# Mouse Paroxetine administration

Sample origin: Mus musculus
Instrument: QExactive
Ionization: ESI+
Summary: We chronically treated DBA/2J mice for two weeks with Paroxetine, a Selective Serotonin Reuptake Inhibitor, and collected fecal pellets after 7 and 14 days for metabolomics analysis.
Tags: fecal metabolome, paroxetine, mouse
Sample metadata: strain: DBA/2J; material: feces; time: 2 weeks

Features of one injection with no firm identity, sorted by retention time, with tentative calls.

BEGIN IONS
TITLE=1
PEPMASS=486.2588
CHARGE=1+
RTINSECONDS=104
229.1548 194 C11H21N2O3+
187.1078 589 C8H15N2O3+
143.1178 119 C7H15N2O+
136.0759 112 C8H10NO+
130.0863 123 C6H12NO2+
129.1023 294
116.0708 133 C5H10NO2+
110.0714 132 C5H8N3+
102.0551 121 C4H8NO2+
86.0966 861 C5H12N+
84.0810 329 C5H10N+
84.0446 169 C4H6NO+
72.0811 362 C4H10N+
70.0655 999 C4H8N+
END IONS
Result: Ion C21H36N5O8+, likely [M+H]+ of C21H35N5O8; structure open.

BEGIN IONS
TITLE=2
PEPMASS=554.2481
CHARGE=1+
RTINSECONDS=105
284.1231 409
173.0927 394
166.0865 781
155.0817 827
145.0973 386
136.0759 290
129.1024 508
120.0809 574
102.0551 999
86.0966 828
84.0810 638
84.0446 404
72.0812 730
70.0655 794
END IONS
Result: Low-mass fragments fit 145.0973 C6H13N2O2+, 102.0551 C4H8NO2+, 86.0966 C5H12N+, 84.0810 C5H10N+, 84.0446 C4H6NO+, 72.0812 C4H10N+, 70.0655 C4H8N+.

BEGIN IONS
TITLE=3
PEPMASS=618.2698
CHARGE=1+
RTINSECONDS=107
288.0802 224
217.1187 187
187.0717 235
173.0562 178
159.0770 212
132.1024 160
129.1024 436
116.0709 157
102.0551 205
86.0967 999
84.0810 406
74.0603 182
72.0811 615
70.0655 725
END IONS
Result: Low-mass fragments fit 116.0709 C5H10NO2+, 102.0551 C4H8NO2+, 86.0967 C5H12N+, 84.0810 C5H10N+, 74.0603 C3H8NO+, 72.0811 C4H10N+, 70.0655 C4H8N+. Formula candidates: C23H44N3O16+, score 0.08.

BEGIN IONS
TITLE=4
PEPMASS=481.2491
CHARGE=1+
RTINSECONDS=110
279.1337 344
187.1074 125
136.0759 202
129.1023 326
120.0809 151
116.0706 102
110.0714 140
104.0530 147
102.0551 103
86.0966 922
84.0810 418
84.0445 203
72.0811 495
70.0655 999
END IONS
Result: Low-mass fragments fit 116.0706 C5H10NO2+, 102.0551 C4H8NO2+, 86.0966 C5H12N+, 84.0810 C5H10N+, 84.0445 C4H6NO+, 72.0811 C4H10N+, 70.0655 C4H8N+.

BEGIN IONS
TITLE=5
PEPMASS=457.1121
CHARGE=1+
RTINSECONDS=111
457.1123 247 C17H22N4O9P+ (precursor)
439.1016 839 C17H20N4O8P+ loss of H2O
359.1353 548 C17H19N4O5+ from *CC(O)C(O)C(O)Cn1c2nc(=O)nc(O)c-2nc2cc(C)c(C)cc21
243.0877 718
213.1600 250
185.1649 292
129.1023 393
117.0547 249 C5H9O3+
99.0441 215 C5H7O2+
86.0966 999 C5H12N+
84.0810 333 C5H10N+
81.0337 290 C5H5O+
72.0811 471 C4H10N+
70.0655 502 C4H8N+
END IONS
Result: Likely flavin mononucleotide, Cc1cc2nc3c(O)nc(=O)nc-3n(CC(O)C(O)C(O)COP(=O)(O)O)c2cc1C (C17H21N4O9P, [M+H]+).
Possible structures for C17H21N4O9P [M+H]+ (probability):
  0.85 flavin mononucleotide, Cc1cc2nc3c(O)nc(=O)nc-3n(CC(O)C(O)C(O)COP(=O)(O)O)c2cc1C
  0.04 Cc1cc2nc3c(=O)[nH]c(=O)nc-3n(CC(O)C(OP(=O)(O)O)C(O)CO)c2cc1C
  0.11 not listed

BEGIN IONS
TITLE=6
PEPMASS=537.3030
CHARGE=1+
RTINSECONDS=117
537.3018 659 C23H42N6NaO7+ (precursor)
466.2649 214
420.2596 128
367.1960 194
136.0759 240 C8H10NO+
129.1023 400
120.0808 149
110.0714 113 C5H8N3+
102.0551 168 C4H8NO2+
86.0966 999 C5H12N+
84.0810 440 C5H10N+
84.0446 223 C4H6NO+
72.0812 426 C4H10N+
70.0655 611 C4H8N+
END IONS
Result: Best ion formula, uncertain: C23H42N6NaO7+. The call may need more than this one scan.

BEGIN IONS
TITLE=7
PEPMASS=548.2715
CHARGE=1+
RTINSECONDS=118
201.1234 82 C9H17N2O3+
136.0757 86 C8H10NO+
130.0864 92 C6H12NO2+
129.1023 213
120.0810 109
116.0707 84 C5H10NO2+
110.0714 107 C5H8N3+
102.0552 108 C4H8NO2+
86.0966 999 C5H12N+
84.0810 299 C5H10N+
84.0446 163 C4H6NO+
74.0604 99 C3H8NO+
72.0811 358 C4H10N+
70.0656 341 C4H8N+
END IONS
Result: Best ion formula, uncertain: C24H39N5NaO8+. Another ion of the same compound would help confirm this.

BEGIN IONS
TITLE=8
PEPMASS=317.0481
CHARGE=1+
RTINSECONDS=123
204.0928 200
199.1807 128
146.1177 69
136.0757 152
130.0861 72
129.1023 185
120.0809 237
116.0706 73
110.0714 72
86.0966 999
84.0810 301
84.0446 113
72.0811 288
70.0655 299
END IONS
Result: Low-mass fragments fit 116.0706 C5H10NO2+, 86.0966 C5H12N+, 84.0810 C5H10N+, 84.0446 C4H6NO+, 72.0811 C4H10N+, 70.0655 C4H8N+.

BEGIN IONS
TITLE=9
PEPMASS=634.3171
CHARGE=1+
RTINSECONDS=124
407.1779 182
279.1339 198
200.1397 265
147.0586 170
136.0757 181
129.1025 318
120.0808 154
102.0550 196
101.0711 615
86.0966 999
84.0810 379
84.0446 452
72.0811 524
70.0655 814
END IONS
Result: Low-mass fragments fit 102.0550 C4H8NO2+, 101.0711 C4H9N2O+, 86.0966 C5H12N+, 84.0810 C5H10N+, 84.0446 C4H6NO+, 72.0811 C4H10N+, 70.0655 C4H8N+.

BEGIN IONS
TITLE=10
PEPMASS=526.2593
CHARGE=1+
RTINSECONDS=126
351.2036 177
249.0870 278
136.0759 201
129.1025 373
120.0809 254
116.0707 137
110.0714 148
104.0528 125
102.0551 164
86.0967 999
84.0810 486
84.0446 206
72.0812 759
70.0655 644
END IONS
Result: Low-mass fragments fit 116.0707 C5H10NO2+, 102.0551 C4H8NO2+, 86.0967 C5H12N+, 84.0810 C5H10N+, 84.0446 C4H6NO+, 72.0812 C4H10N+, 70.0655 C4H8N+.

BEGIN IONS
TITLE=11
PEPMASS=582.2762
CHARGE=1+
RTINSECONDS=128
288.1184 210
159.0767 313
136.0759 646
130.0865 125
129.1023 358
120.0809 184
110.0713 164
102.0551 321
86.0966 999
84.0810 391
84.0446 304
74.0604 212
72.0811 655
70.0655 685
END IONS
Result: Low-mass fragments fit 102.0551 C4H8NO2+, 86.0966 C5H12N+, 84.0810 C5H10N+, 84.0446 C4H6NO+, 74.0604 C3H8NO+, 72.0811 C4H10N+, 70.0655 C4H8N+.

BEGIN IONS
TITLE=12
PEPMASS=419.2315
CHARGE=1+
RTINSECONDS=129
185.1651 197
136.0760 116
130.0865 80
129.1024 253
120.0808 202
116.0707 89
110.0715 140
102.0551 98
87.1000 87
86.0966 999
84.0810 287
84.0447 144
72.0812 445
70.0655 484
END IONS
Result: Low-mass fragments fit 116.0707 C5H10NO2+, 102.0551 C4H8NO2+, 86.0966 C5H12N+, 84.0810 C5H10N+, 84.0447 C4H6NO+, 72.0812 C4H10N+, 70.0655 C4H8N+.

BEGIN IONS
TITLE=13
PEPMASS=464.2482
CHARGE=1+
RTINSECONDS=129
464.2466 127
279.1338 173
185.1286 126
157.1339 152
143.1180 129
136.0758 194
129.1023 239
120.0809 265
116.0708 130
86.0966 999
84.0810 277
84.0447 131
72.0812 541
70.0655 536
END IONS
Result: Low-mass fragments fit 116.0708 C5H10NO2+, 86.0966 C5H12N+, 84.0810 C5H10N+, 84.0447 C4H6NO+, 72.0812 C4H10N+, 70.0655 C4H8N+.

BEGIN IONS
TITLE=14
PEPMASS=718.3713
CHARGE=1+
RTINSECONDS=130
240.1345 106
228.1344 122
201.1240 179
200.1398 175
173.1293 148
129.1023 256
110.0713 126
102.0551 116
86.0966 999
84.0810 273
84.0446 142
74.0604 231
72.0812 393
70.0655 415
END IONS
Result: Low-mass fragments fit 102.0551 C4H8NO2+, 86.0966 C5H12N+, 84.0810 C5H10N+, 84.0446 C4H6NO+, 74.0604 C3H8NO+, 72.0812 C4H10N+, 70.0655 C4H8N+.

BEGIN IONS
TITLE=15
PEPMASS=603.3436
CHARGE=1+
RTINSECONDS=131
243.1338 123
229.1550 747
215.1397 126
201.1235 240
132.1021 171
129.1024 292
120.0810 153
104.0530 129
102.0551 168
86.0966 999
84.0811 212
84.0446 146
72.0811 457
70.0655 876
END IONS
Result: Low-mass fragments fit 102.0551 C4H8NO2+, 86.0966 C5H12N+, 84.0811 C5H10N+, 84.0446 C4H6NO+, 72.0811 C4H10N+, 70.0655 C4H8N+.

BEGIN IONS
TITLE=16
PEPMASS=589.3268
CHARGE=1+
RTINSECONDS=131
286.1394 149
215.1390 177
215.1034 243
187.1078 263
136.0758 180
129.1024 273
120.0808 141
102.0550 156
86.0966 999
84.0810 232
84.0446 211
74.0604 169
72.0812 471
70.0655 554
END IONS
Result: Low-mass fragments fit 102.0550 C4H8NO2+, 86.0966 C5H12N+, 84.0810 C5H10N+, 84.0446 C4H6NO+, 74.0604 C3H8NO+, 72.0812 C4H10N+, 70.0655 C4H8N+.

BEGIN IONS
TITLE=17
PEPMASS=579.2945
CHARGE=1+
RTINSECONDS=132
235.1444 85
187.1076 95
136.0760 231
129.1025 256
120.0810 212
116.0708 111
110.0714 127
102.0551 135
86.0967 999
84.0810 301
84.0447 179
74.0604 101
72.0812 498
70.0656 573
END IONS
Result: Low-mass fragments fit 116.0708 C5H10NO2+, 102.0551 C4H8NO2+, 86.0967 C5H12N+, 84.0810 C5H10N+, 84.0447 C4H6NO+, 74.0604 C3H8NO+, 72.0812 C4H10N+, 70.0656 C4H8N+.

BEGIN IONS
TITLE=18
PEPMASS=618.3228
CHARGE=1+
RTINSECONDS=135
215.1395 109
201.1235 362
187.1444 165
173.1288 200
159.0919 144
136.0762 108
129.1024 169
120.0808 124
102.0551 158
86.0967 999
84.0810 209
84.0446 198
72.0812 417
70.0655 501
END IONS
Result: Low-mass fragments fit 159.0919 C10H11N2+, 102.0551 C4H8NO2+, 86.0967 C5H12N+, 84.0810 C5H10N+, 84.0446 C4H6NO+, 72.0812 C4H10N+, 70.0655 C4H8N+.

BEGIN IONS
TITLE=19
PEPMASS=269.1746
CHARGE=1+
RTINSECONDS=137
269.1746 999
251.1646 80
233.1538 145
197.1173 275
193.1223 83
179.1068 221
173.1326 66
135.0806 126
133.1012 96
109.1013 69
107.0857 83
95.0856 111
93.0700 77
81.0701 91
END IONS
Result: Mass differences fit H2O to 251.1646, 2 H2O to 233.1538. Low-mass fragments fit 133.1012 C10H13+, 109.1013 C8H13+, 107.0857 C8H11+, 95.0856 C7H11+, 93.0700 C7H9+, 81.0701 C6H9+.

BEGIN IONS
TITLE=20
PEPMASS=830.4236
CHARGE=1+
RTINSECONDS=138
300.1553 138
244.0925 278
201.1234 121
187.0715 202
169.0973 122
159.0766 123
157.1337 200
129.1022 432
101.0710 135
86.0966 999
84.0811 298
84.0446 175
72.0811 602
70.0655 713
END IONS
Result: Low-mass fragments fit 101.0710 C4H9N2O+, 86.0966 C5H12N+, 84.0811 C5H10N+, 84.0446 C4H6NO+, 72.0811 C4H10N+, 70.0655 C4H8N+.

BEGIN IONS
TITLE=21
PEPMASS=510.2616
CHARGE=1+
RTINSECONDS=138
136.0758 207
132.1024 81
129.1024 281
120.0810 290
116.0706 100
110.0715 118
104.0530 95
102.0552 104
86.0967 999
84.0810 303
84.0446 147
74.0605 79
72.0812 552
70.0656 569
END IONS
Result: Low-mass fragments fit 116.0706 C5H10NO2+, 102.0552 C4H8NO2+, 86.0967 C5H12N+, 84.0810 C5H10N+, 84.0446 C4H6NO+, 74.0605 C3H8NO+, 72.0812 C4H10N+, 70.0656 C4H8N+.

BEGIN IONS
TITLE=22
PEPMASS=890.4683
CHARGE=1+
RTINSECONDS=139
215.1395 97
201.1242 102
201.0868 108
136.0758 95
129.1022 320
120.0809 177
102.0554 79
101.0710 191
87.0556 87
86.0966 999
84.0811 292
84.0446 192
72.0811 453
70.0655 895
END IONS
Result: Low-mass fragments fit 102.0554 C4H8NO2+, 101.0710 C4H9N2O+, 87.0556 C3H7N2O+, 86.0966 C5H12N+, 84.0811 C5H10N+, 84.0446 C4H6NO+, 72.0811 C4H10N+, 70.0655 C4H8N+.

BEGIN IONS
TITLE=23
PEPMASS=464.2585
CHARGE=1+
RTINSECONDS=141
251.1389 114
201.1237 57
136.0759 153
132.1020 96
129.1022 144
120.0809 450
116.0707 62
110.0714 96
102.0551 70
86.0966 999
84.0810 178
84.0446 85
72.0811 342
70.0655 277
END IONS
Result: Low-mass fragments fit 116.0707 C5H10NO2+, 102.0551 C4H8NO2+, 86.0966 C5H12N+, 84.0810 C5H10N+, 84.0446 C4H6NO+, 72.0811 C4H10N+, 70.0655 C4H8N+. Formula candidates: C24H38N3O4S+, score 0.10.

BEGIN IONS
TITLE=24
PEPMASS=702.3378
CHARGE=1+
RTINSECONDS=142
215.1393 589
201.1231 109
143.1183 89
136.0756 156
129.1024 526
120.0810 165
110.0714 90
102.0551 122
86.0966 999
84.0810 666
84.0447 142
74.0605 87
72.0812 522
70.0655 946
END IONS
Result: Low-mass fragments fit 102.0551 C4H8NO2+, 86.0966 C5H12N+, 84.0810 C5H10N+, 84.0447 C4H6NO+, 74.0605 C3H8NO+, 72.0812 C4H10N+, 70.0655 C4H8N+.

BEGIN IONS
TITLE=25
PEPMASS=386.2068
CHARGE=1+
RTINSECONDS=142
386.2054 134 C19H29N3NaO4+ (precursor)
256.1654 110 C12H22N3O3+ loss of C7H7NaO
203.1393 398 C9H19N2O3+ loss of C10H10NNaO
185.1286 391 C9H17N2O2+
157.1338 759 C8H17N2O+
132.1021 232 C6H14NO2+
129.1022 98
120.0809 79
116.0708 58 C5H10NO2+
110.0714 54 C5H8N3+
86.0966 999 C5H12N+
84.0810 133 C5H10N+
72.0811 212 C4H10N+
70.0655 186 C4H8N+
END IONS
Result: Ion C19H29N3NaO4+, likely [M+Na]+ of C19H29N3O4; structure open. A better scan would help confirm this.
Possible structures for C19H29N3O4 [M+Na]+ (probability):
  0.34 Val-Val-Phe, CC(C)C(N)C(=O)NC(C(=O)NC(Cc1ccccc1)C(=O)O)C(C)C
  0.66 not listed

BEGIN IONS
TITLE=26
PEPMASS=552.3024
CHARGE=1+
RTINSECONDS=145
552.3005 196 C24H43N5NaO8+ (precursor)
215.1396 111
173.1286 109 C8H17N2O2+
136.0758 150 C8H10NO+
129.1023 238
120.0809 242
110.0714 109 C5H8N3+
102.0550 153 C4H8NO2+
86.0966 999 C5H12N+
84.0810 247 C5H10N+
84.0446 143 C4H6NO+
74.0604 118 C3H8NO+
72.0812 408 C4H10N+
70.0655 400 C4H8N+
END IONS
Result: Ion C24H43N5NaO8+, likely [M+Na]+ of C24H43N5O8; structure open. Class: Carboxylic acids and derivatives. Another ion of the same compound would help confirm this.

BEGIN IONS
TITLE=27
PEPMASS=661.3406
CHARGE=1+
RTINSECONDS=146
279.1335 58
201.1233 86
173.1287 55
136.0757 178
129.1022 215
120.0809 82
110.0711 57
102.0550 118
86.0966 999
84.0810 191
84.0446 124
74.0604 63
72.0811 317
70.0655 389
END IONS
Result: Low-mass fragments fit 110.0711 C5H8N3+, 102.0550 C4H8NO2+, 86.0966 C5H12N+, 84.0810 C5H10N+, 84.0446 C4H6NO+, 74.0604 C3H8NO+, 72.0811 C4H10N+, 70.0655 C4H8N+.

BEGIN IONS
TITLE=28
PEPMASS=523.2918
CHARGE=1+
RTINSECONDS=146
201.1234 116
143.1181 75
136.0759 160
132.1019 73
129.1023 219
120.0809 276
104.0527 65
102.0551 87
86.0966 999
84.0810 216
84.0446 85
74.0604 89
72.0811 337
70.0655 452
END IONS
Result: Low-mass fragments fit 102.0551 C4H8NO2+, 86.0966 C5H12N+, 84.0810 C5H10N+, 84.0446 C4H6NO+, 74.0604 C3H8NO+, 72.0811 C4H10N+, 70.0655 C4H8N+.

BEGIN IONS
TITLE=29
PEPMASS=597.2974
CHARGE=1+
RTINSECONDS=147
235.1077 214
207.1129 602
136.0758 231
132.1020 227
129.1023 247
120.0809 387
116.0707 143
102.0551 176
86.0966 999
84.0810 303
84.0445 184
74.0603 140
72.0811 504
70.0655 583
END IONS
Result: Low-mass fragments fit 116.0707 C5H10NO2+, 102.0551 C4H8NO2+, 86.0966 C5H12N+, 84.0810 C5H10N+, 84.0445 C4H6NO+, 74.0603 C3H8NO+, 72.0811 C4H10N+, 70.0655 C4H8N+.
